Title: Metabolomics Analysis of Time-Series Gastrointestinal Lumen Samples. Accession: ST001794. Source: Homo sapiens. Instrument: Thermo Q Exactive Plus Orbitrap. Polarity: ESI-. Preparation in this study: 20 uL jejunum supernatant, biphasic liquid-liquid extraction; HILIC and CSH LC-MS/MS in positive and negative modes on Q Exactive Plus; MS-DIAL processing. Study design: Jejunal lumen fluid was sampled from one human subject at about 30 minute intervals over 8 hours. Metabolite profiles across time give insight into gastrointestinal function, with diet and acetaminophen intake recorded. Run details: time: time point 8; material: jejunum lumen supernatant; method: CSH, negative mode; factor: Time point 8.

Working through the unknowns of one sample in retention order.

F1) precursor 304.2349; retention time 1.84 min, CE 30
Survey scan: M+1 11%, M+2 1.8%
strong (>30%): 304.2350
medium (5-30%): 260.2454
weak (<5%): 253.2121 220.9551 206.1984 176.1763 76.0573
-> The ion is C20H31O2-. The selected precursor is its M+1 isotope peak.

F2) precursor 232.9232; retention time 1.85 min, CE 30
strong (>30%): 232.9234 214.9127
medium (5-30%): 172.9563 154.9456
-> Likely inorganic or metal-containing ion.

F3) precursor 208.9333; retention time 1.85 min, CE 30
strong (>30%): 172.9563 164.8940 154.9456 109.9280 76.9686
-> Best ion formula, uncertain: C7H4Cl3O-.

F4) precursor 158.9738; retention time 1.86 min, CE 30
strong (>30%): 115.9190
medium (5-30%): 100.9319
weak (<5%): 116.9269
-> Likely inorganic or metal-containing ion.

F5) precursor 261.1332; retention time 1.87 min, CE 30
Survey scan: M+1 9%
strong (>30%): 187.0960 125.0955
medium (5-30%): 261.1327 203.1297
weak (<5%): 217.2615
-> Best ion formula, uncertain: C12H21O6-.
Fragment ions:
261.1327 C12H21O6- precursor
187.0960 C9H15O4- (C3H6O2 lost)
125.0955 C8H13O-

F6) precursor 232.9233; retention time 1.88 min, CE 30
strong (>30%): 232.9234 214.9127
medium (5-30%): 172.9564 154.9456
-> Likely inorganic or metal-containing ion.

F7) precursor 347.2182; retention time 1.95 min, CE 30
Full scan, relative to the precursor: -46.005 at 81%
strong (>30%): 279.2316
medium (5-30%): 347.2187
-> Best ion formula, uncertain: C19H32NaO4-. This ion alone may not settle the call.
Fragment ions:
347.2187 C19H32NaO4- precursor
279.2316 C18H31O2- (CHNaO2 lost)

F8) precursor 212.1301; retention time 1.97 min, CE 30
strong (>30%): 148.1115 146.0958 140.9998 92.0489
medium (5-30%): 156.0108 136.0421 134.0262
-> Formula candidates: C11H18NO3- (56% of fragment height). The spectrum may be mixed.

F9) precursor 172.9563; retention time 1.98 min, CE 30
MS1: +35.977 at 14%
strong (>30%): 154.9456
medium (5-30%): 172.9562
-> Best ion formula, uncertain: C7H3Cl2O-. May be an in-source fragment.

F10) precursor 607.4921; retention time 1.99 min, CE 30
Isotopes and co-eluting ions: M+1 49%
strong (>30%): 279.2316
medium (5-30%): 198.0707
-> Best ion formula, uncertain: C37H67O6-.
Fragment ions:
279.2316 C18H31O2-

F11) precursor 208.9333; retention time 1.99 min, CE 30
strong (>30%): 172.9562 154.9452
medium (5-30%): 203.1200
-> Ion C7H4Cl3O-, likely [M-H]- of C7H5Cl3O; structure open. This scan alone may not settle the call.
Fragment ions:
172.9562 C7H3Cl2O- (HCl lost)

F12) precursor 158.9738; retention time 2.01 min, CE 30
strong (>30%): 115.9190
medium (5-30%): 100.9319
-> Likely inorganic or metal-containing ion.

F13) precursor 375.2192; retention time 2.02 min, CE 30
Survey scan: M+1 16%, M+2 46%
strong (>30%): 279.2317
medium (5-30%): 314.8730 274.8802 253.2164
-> Formula candidates: C19H35O5S- (52% of fragment height).

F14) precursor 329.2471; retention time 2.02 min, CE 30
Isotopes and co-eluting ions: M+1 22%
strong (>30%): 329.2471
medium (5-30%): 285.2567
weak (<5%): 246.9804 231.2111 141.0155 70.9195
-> Ion C22H33O2-, likely [M-H]- of C22H34O2; structure open. Likely class: Fatty Acyls.
Fragment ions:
329.2471 C22H33O2- precursor
285.2567 C21H33- (CO2 lost)
231.2111 C17H27- (C5H6O2 lost)

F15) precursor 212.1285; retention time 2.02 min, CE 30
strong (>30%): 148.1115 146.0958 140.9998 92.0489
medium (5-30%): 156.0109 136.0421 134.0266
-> Formula candidates: C11H18NO3- (56% of fragment height). The first would be C11H19NO3 as [M-H]-. If C11H18NO3-: main product ions: 148.1115 C10H14N-, 146.0958 C10H12N-, 92.0489 C6H6N-. Losses from the precursor: CH2O2 + H2O to 148.1115. The spectrum may be mixed.

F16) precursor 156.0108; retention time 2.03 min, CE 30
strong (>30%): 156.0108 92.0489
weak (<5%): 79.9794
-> Formula candidates: C6H6NO2S- (92% of fragment height). The first would be C6H7NO2S as [M-H]-.
